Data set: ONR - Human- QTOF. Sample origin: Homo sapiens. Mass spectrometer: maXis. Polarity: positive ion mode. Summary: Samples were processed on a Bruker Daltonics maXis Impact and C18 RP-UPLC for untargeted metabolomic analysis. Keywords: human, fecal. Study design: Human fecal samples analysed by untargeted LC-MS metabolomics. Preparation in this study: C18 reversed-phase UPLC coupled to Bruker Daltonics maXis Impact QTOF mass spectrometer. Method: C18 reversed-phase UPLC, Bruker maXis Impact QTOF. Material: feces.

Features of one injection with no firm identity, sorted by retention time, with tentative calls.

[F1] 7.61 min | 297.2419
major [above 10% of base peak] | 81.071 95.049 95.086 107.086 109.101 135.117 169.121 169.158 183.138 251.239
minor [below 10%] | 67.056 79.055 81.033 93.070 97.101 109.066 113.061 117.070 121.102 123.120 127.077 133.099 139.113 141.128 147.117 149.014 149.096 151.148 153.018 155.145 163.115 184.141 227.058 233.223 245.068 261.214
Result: Best ion formula, uncertain: C18H33O3+. Confidence 0.90.
Annotated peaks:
81.033 = C5H5O+
81.071 = C6H9+
93.070 = C7H9+
95.049 = C6H7O+
95.086 = C7H11+
97.101 = C7H13+
107.086 = C8H11+ loss of C10H22O3
109.101 = C8H13+ loss of C10H20O3
117.070 = C9H9+ loss of C9H24O3
121.102 = C9H13+ loss of C9H20O3
135.117 = C10H15+ loss of C8H18O3
141.128 = C9H17O+ loss of C9H16O2
147.117 = C11H15+ loss of C7H18O3
149.096 = C10H13O+ loss of C8H20O2
151.148 = C11H19+ loss of C7H14O3
169.121 = C10H17O2+ loss of C8H16O
169.158 = C11H21O+ loss of C7H12O2
183.138 = C11H19O2+ loss of C7H14O

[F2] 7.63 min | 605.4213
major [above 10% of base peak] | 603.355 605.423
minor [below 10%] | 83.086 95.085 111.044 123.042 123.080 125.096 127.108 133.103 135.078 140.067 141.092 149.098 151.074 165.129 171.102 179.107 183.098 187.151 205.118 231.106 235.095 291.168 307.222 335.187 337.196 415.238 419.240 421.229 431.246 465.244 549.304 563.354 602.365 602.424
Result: Low-mass fragments fit 171.102 C9H15O3+, 111.044 C6H7O2+, 95.085 C7H11+, 83.086 C6H11+.

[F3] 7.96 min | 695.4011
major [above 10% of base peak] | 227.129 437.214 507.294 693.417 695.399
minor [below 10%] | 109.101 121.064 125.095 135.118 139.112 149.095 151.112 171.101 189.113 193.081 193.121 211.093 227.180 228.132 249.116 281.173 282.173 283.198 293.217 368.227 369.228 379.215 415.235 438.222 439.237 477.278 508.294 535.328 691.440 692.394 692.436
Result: Low-mass fragments fit 151.112 C10H15O+, 139.112 C9H15O+, 109.101 C8H13+.

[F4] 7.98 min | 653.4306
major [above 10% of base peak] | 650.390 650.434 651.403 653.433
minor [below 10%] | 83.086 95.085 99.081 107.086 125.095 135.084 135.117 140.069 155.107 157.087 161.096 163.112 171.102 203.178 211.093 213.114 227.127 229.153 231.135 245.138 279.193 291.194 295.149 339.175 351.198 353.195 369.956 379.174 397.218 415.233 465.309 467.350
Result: Low-mass fragments fit 171.102 C9H15O3+, 163.112 C11H15O+, 155.107 C9H15O2+, 135.117 C10H15+, 107.086 C8H11+, 95.085 C7H11+, 83.086 C6H11+.

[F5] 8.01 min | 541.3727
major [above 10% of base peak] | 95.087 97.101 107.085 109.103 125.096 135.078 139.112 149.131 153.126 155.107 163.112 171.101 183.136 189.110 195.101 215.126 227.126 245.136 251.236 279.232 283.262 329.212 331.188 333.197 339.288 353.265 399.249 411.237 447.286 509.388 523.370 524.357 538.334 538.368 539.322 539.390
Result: Best ion formula, uncertain: C30H53O8+.

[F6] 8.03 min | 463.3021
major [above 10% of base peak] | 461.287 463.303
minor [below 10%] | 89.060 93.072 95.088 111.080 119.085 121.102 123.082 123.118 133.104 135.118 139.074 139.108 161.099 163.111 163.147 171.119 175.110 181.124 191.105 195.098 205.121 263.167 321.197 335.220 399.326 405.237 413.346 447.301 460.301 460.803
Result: Best ion formula, uncertain: C25H44NaO6+.

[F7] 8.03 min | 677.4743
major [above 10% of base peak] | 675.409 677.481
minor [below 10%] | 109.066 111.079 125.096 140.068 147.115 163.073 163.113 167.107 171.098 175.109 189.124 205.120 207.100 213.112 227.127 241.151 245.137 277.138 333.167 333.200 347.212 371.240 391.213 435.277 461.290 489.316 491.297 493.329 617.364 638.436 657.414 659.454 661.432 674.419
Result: Low-mass fragments fit 167.107 C10H15O2+, 125.096 C8H13O+.

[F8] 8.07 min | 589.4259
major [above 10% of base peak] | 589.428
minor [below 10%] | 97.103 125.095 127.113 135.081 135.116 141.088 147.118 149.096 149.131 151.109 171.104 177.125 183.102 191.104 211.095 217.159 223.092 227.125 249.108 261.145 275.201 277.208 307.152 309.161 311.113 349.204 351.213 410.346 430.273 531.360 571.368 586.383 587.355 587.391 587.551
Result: Low-mass fragments fit 149.096 C10H13O+, 135.116 C10H15+, 135.081 C9H11O+.

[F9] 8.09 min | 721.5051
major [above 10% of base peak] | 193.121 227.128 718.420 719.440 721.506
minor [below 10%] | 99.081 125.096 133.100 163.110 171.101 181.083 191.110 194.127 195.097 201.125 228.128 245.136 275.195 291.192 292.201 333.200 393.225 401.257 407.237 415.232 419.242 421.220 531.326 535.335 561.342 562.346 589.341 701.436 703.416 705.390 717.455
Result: Low-mass fragments fit 171.101 C9H15O3+, 133.100 C10H13+, 99.081 C6H11O+.

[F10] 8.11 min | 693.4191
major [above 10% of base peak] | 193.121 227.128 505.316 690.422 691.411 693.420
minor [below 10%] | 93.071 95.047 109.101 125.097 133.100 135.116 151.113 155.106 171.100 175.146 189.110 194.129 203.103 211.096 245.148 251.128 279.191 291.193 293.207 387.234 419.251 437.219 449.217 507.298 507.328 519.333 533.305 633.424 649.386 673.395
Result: Low-mass fragments fit 135.116 C10H15+, 109.101 C8H13+.

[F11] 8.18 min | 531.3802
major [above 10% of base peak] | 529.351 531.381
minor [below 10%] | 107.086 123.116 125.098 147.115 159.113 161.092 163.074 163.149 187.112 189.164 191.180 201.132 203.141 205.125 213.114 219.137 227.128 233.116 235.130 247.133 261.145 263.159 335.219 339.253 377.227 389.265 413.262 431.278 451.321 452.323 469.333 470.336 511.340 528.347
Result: Low-mass fragments fit 161.092 C6H13N2O3+, 123.116 C9H15+.

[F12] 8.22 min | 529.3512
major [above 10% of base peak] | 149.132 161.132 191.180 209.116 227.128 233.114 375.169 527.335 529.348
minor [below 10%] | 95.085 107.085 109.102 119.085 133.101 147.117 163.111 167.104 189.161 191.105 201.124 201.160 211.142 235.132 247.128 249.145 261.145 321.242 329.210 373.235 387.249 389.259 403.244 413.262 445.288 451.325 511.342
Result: Neutral losses: H2O to 511.342. Low-mass fragments fit 161.132 C12H17+, 149.132 C11H17+, 133.101 C10H13+, 107.085 C8H11+, 95.085 C7H11+.

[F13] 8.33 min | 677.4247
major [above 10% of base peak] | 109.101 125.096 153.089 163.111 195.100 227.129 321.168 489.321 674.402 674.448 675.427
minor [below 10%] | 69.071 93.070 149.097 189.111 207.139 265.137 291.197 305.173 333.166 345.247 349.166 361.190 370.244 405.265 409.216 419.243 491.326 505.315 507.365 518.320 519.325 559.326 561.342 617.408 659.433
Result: Low-mass fragments fit 125.096 C8H13O+, 109.101 C8H13+, 93.070 C7H9+.

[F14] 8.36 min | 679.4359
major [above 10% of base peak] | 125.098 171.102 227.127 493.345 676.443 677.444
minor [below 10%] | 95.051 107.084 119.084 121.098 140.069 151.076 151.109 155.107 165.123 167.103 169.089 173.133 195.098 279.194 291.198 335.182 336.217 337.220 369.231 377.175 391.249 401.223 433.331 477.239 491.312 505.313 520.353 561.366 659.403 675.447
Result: Low-mass fragments fit 171.102 C9H15O3+, 155.107 C9H15O2+.

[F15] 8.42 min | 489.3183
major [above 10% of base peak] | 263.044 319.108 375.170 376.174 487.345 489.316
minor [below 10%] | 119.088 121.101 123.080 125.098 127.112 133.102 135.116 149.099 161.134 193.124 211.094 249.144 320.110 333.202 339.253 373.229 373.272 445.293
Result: Low-mass fragments fit 135.116 C10H15+, 127.112 C8H15O+, 121.101 C9H13+.

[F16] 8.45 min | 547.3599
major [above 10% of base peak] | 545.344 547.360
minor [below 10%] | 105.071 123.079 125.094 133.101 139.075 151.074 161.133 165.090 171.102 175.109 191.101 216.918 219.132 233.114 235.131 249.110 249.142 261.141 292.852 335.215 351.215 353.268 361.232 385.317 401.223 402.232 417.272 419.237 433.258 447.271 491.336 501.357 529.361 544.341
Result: Best ion formula, uncertain: C30H52NaO7+.
